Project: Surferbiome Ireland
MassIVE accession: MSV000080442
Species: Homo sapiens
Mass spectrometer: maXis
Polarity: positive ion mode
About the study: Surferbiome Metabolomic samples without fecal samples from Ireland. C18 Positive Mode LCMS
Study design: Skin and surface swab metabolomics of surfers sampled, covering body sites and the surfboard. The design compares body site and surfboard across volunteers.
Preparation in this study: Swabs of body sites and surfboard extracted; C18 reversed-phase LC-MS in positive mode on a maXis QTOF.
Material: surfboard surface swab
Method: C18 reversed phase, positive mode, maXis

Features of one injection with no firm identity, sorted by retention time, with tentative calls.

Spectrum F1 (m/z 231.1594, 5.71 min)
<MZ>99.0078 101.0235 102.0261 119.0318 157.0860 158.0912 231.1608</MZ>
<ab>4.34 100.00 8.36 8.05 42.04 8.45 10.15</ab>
<ion>"C4H3O3+" "C4H5O3+" "" "" "C8H13O3+" "" "precursor"</ion>
Result: Tentatively Dibutyl succinate, CCCCOC(=O)CCC(=O)OCCCC or a related isomer (C12H22O4, [M+H]+). Class: Fatty Acyls. This scan alone may not settle the call. (p = 0.52).
Chance of each structure for C12H22O4 [M+H]+: 31% Dibutyl succinate, CCCCOC(=O)CCC(=O)OCCCC | 3% 4-octoxy-4-oxobutanoic acid, CCCCCCCCOC(=O)CCC(=O)O | 66% something else

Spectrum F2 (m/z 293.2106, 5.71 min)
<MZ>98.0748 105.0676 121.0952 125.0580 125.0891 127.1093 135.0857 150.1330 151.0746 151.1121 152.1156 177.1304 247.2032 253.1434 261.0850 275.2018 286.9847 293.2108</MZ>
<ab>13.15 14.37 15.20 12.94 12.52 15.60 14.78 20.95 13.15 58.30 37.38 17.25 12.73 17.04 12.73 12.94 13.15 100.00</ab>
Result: Best ion formula, uncertain: C18H29O3+. Some main peaks are unassigned, so the spectrum may be mixed.

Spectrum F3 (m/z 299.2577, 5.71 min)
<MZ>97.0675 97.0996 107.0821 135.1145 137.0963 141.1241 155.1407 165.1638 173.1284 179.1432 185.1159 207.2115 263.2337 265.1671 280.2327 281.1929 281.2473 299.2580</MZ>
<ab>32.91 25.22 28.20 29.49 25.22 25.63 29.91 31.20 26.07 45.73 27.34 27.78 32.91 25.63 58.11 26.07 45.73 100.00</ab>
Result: Best ion formula, uncertain: C18H35O3+. Some main peaks are unassigned, so the spectrum may be mixed.

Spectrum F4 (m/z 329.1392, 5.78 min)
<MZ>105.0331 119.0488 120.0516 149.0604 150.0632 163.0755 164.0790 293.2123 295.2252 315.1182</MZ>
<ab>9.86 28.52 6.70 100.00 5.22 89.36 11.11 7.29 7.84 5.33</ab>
<ion>"C7H5O+" "C8H7O+" "" "C9H9O2+" "" "C10H11O2+" "" "" "" ""</ion>
Result: [M+H]+ of C19H20O5; best candidate, uncertain: 2-(2-benzoyloxyethoxy)ethyl 4-methylbenzoate, Cc1ccc(C(=O)OCCOCCOC(=O)c2ccccc2)cc1. Class: Benzene and substituted derivatives. (p = 0.59).
Chance of each structure for C19H20O5 [M+H]+: 59% 2-(2-benzoyloxyethoxy)ethyl 4-methylbenzoate, Cc1ccc(C(=O)OCCOCCOC(=O)c2ccccc2)cc1 | 41% something else

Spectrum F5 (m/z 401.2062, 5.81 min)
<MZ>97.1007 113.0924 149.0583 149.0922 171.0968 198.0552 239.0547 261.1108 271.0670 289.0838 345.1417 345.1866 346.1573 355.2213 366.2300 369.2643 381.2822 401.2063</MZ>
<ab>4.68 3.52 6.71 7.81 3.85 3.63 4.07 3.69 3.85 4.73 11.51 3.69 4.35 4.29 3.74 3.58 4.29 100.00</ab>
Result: Neutral losses: C4H8 to 345.1417. Fragments with one fitting formula: 97.1007 C7H13+. Formula: undetermined. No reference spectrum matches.

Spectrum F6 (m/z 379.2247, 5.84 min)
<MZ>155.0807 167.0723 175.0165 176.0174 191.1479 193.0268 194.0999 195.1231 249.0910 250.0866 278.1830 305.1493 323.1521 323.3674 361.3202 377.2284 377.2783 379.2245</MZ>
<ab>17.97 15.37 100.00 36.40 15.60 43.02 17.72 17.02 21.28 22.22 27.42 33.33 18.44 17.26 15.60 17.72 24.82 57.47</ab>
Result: Best ion formula, uncertain: C23H32NaO3+. Some main peaks are unassigned, so the spectrum may be mixed.

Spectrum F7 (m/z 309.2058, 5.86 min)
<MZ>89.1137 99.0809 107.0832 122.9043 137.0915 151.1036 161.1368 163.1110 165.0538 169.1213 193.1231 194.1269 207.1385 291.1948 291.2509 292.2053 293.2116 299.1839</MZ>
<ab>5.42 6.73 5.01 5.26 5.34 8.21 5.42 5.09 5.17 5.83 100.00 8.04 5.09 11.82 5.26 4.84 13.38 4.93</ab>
<ion>"" "C6H11O+" "" "" "" "" "" "C11H15O+" "C9H9O3+" "C10H17O2+" "C12H17O2+" "" "C13H19O2+" "C18H27O3+" "" "" "" ""</ion>
Result: Tentatively the lipid FA 18:4;O2 (C18H28O4, [M+H]+). (p = 0.63)

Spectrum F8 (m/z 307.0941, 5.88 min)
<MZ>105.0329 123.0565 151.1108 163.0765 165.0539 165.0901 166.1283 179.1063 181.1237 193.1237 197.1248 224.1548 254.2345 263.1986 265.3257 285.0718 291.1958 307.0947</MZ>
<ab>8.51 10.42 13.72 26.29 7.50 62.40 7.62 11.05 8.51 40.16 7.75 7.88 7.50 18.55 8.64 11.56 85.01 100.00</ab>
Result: Best ion formula, uncertain: C17H16NaO4+. Another ion of the same compound would help confirm this.

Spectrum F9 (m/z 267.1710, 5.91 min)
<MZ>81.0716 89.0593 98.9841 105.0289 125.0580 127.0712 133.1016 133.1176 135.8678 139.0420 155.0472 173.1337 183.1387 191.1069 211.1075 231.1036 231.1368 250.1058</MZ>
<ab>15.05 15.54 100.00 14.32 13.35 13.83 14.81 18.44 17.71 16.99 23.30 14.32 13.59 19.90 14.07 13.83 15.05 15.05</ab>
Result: Best ion formula, uncertain: C12H28O4P+. This scan alone may not settle the call. Some main peaks are unassigned, so the spectrum may be mixed.

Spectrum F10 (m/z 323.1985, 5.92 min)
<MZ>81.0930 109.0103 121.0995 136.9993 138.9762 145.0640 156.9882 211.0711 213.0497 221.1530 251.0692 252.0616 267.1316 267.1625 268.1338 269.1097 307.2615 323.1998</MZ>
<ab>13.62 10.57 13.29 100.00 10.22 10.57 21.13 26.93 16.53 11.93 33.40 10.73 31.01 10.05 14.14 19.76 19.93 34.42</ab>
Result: Best ion formula, uncertain: C15H32O5P+. This scan alone may not settle the call. Some main peaks are unassigned, so the spectrum may be mixed.

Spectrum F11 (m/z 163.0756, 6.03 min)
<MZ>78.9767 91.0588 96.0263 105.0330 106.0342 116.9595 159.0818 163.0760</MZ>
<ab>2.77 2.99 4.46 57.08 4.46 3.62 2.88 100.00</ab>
<ion>"" "" "" "C7H5O+" "" "" "" "precursor"</ion>
Result: Ion formula C10H11O2+; adduct and structure open. This scan alone may not settle the call. (p = 0.98).
Chance of each structure: 34% Allyl benzoate, C=CCOC(=O)c1ccccc1 as [M+H]+ | 10% Benzoylacetone, CC(=O)CC(=O)c1ccccc1 as [M+H]+ | 5% 3-hydroxypropyl benzoate, O=C(OCCCO)c1ccccc1 as [M+H-H2O]+ | 51% something else

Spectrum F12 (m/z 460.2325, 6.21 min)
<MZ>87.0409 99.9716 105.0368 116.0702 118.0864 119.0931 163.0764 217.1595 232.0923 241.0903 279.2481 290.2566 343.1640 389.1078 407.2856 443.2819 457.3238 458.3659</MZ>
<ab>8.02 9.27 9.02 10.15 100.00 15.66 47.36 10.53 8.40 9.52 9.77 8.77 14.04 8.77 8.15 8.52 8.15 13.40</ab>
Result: Fragments with one fitting formula: 118.0864 C5H12NO2+, 116.0702 C5H10NO2+. Formula: undetermined. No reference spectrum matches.

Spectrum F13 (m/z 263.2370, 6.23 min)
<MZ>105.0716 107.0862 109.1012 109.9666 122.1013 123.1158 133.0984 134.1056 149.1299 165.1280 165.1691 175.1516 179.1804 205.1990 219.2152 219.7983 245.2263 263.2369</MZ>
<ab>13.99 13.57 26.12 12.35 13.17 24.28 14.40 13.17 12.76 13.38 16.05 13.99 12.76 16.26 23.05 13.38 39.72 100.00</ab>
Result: Ion formula C18H31O+; adduct and structure open.

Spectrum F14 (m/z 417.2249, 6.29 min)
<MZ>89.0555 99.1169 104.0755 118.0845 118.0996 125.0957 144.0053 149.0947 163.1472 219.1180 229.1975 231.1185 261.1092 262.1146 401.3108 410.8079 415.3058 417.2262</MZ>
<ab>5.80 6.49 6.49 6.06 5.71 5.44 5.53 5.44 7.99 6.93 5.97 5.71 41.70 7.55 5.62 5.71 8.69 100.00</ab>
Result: Best ion formula, uncertain: C22H34NaO6+.

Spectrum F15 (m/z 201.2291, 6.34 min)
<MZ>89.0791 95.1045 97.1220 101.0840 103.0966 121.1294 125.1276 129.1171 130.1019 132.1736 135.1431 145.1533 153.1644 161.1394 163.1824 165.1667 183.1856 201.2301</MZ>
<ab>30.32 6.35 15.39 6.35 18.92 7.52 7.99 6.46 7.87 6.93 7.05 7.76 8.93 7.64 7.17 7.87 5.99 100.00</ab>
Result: Formula: undetermined. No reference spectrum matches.

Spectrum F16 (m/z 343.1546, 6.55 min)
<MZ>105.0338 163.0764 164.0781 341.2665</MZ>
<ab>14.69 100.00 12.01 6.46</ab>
<ion>"C7H5O+" "C10H11O2+" "" ""</ion>
Result: Tentatively Di(propylene glycol) dibenzoate, CC(COCC(C)OC(=O)c1ccccc1)OC(=O)c1ccccc1 or a related isomer (C20H22O5, [M+H]+). This scan alone may not settle the call. (p = 0.69).
Chance of each structure for C20H22O5 [M+H]+: 39% Di(propylene glycol) dibenzoate, CC(COCC(C)OC(=O)c1ccccc1)OC(=O)c1ccccc1 | 7% 3-(3-benzoyloxypropoxy)propyl benzoate, O=C(OCCCOCCCOC(=O)c1ccccc1)c1ccccc1 | 7% 2-(2-benzoyloxypropoxy)propyl benzoate, CC(COC(=O)c1ccccc1)OCC(C)OC(=O)c1ccccc1 | 47% something else

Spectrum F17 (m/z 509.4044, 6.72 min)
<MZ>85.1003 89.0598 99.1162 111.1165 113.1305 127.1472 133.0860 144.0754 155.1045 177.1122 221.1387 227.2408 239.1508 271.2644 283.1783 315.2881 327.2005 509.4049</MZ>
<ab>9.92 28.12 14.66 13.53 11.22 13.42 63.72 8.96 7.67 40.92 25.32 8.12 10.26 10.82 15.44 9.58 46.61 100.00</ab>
<ion>"C6H13+" "" "C7H15+" "C8H15+" "" "C9H19+" "" "" "" "" "" "" "" "C17H35O2+" "" "C19H39O3+" "C14H31O8+" "precursor"</ion>
Result: Likely formula C27H56O8 ([M+H]+, ion C27H57O8+). (p = 0.86).
Chance of each structure for C27H56O8 [M+H]+: 27% CCCCCCCCCCCCCOCCOCCOCCOCCOCCOCCOCCO | 11% CC(C)CCCCCCCCCCOCCOCCOCCOCCOCCOCCOCCO | 62% something else

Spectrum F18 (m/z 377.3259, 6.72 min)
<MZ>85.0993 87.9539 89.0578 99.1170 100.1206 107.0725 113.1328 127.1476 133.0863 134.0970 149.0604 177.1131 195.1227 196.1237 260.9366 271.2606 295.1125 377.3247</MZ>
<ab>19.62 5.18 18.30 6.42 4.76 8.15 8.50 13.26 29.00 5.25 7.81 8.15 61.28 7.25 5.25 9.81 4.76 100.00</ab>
<ion>"" "" "" "C7H15+" "" "" "C8H17+" "C9H19+" "" "" "" "" "C8H19O5+" "" "" "" "" "precursor"</ion>
Result: Likely formula C21H44O5 ([M+H]+, ion C21H45O5+). Class: Organooxygen compounds. (p = 0.79).
Chance of each structure for C21H44O5 [M+H]+: 38% 2-[2-[2-(2-tridecoxyethoxy)ethoxy]ethoxy]ethanol, CCCCCCCCCCCCCOCCOCCOCCOCCO | 6% 1-[2-[2-[2-(2-hexoxyethoxy)ethoxy]ethoxy]ethoxy]heptane, CCCCCCCOCCOCCOCCOCCOCCCCCC | 6% 1-[2-[2-[2-(2-pentoxyethoxy)ethoxy]ethoxy]ethoxy]octane, CCCCCCCCOCCOCCOCCOCCOCCCCC | 6% 2-[2-[2-(2-tridecan-5-yloxyethoxy)ethoxy]ethoxy]ethanol, CCCCCCCCC(CCCC)OCCOCCOCCOCCO | 5% 2-[2-[2-[2-(11-methyldodecoxy)ethoxy]ethoxy]ethoxy]ethanol, CC(C)CCCCCCCCCCOCCOCCOCCOCCO | 39% something else

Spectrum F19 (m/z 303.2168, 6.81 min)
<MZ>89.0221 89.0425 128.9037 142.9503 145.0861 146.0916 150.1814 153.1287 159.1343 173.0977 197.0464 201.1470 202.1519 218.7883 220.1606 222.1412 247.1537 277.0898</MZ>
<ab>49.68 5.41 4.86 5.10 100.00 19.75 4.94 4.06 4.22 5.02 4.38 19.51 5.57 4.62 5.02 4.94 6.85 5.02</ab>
<ion>"" "" "" "" "C7H13O3+" "" "" "" "" "" "" "" "" "" "" "" "C12H23O5+" ""</ion>
Result: Best ion formula, uncertain: C16H31O5+. This scan alone may not settle the call. (p = 0.80)

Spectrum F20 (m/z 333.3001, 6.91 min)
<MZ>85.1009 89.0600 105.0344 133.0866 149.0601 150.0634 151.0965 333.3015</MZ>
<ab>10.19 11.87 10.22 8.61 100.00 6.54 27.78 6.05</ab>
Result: Likely formula C19H40O4 ([M+H]+, ion C19H41O4+).

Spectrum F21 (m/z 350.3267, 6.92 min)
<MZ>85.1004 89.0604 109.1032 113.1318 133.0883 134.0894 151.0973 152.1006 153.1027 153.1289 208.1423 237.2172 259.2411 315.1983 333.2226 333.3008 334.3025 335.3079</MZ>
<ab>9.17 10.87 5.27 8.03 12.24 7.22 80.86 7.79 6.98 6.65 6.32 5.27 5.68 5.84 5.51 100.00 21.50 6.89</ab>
<ion>"C6H13+" "" "" "C8H17+" "" "" "C6H15O4+" "" "" "" "" "" "" "" "" "C19H41O4+" "" ""</ion>
Result: Best ion formula, uncertain: C19H44NO4+. This scan alone may not settle the call. (p = 0.72).
Chance of each structure for C19H40O4 [M+NH4]+: 32% 2-[2-(2-tridecoxyethoxy)ethoxy]ethanol, CCCCCCCCCCCCCOCCOCCOCCO | 68% something else

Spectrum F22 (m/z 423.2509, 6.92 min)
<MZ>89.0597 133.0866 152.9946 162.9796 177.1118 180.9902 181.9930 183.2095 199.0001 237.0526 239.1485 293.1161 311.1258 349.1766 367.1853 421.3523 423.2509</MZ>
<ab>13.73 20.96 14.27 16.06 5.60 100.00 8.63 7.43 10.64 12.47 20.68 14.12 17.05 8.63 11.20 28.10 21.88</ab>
<ion>"C4H9O2+" "C6H13O3+" "C3H6O5P+" "C4H4O5P+" "C8H17O4+" "C4H6O6P+" "" "" "C4H8O7P+" "C8H14O6P+" "" "C12H22O6P+" "C12H24O7P+" "C16H30O6P+" "" "" "precursor"</ion>
Result: Likely dibutyl 2-dibutoxyphosphorylbutanedioate, CCCCOC(=O)CC(C(=O)OCCCC)P(=O)(OCCCC)OCCCC (C20H39O7P, [M+H]+). (p = 0.73).
Chance of each structure for C20H39O7P [M+H]+: 73% dibutyl 2-dibutoxyphosphorylbutanedioate, CCCCOC(=O)CC(C(=O)OCCCC)P(=O)(OCCCC)OCCCC | 27% something else

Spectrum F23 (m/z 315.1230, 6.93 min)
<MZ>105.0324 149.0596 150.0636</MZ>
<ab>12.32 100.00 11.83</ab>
<ion>"" "C9H9O2+" ""</ion>
Result: Likely formula C18H18O5 ([M+H]+, ion C18H19O5+). This scan alone may not settle the call. (p = 0.82).
Chance of each structure for C18H18O5 [M+H]+: 28% Diethylene glycol dibenzoate, O=C(OCCOCCOC(=O)c1ccccc1)c1ccccc1 | 72% something else

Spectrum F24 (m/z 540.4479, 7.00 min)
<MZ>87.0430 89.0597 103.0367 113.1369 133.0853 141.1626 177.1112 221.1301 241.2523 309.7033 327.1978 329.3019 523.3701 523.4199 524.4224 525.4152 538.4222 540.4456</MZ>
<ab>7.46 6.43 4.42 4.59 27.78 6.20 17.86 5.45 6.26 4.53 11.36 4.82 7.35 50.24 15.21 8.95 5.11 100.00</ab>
<ion>"" "" "" "" "" "" "" "" "C16H33O+" "" "" "" "" "C28H59O8+" "" "" "" "precursor"</ion>
Result: Likely formula C28H58O8 ([M+NH4]+, ion C28H62NO8+). (p = 0.74).
Chance of each structure for C28H58O8 [M+NH4]+: 38% CCCCCCCCCCCCCCOCCOCCOCCOCCOCCOCCOCCO | 62% something else

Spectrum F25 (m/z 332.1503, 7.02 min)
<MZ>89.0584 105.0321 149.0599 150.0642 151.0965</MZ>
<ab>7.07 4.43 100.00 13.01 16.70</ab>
<ion>"" "" "C9H9O2+" "" "C6H15O4+"</ion>
Result: [M+NH4]+ of C18H18O5; best candidate, uncertain: Diethylene glycol dibenzoate, O=C(OCCOCCOC(=O)c1ccccc1)c1ccccc1. Class: Benzene and substituted derivatives. This scan alone may not settle the call. (p = 0.63).
Chance of each structure for C18H18O5 [M+NH4]+: 63% Diethylene glycol dibenzoate, O=C(OCCOCCOC(=O)c1ccccc1)c1ccccc1 | 37% something else
